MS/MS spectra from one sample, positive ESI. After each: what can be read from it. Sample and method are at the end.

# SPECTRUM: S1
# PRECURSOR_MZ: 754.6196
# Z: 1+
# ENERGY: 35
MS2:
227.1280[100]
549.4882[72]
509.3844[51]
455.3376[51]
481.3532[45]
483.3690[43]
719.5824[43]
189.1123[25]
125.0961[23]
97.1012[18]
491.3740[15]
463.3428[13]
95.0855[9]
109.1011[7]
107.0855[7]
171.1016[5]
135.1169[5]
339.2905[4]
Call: Ion formula probably C44H84NO8+. RT = 504 s.
Peak assignments: 95.0855 C7H11+; 97.1012 C7H13+; 107.0855 C8H11+; 109.1011 C8H13+; 125.0961 C8H13O+; 171.1016 C9H15O3+; 189.1123 C9H17O4+; 227.1280 C12H19O4+; 455.3376 C26H47O6+; 481.3532 C28H49O6+; 483.3690 C28H51O6+; 509.3844 C30H53O6+; 549.4882 C35H65O4+; 719.5824 C44H79O7+ (loss of H2O + NH3)

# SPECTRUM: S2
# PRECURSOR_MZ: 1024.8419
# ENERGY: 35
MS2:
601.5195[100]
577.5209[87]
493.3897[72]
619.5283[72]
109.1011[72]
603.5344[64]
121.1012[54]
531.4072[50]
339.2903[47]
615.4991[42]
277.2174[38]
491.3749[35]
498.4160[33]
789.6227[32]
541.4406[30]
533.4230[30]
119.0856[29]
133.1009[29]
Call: Small ions: 119.0856 C9H11+, 109.1011 C8H13+. RT = 504 s

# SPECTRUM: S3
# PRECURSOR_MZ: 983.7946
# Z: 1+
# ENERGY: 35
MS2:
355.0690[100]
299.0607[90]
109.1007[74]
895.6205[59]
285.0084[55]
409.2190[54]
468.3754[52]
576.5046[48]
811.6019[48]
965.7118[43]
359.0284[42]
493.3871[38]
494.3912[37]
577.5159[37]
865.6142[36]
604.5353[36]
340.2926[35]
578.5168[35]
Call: Ion formula probably C64H104NO6+. What was isolated is the M+1 isotope of that ion. RT = 504 s

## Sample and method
Organism: Homo sapiens
MS platform: Obitrap ID-X Tribrid
Run details: clinical group: deceased body donor; decomposition stage: Fresh; method: reversed-phase C18, positive ESI, lipidomics; time: 2-10 days (fresh, pre-placement); material: tibial bone
Title: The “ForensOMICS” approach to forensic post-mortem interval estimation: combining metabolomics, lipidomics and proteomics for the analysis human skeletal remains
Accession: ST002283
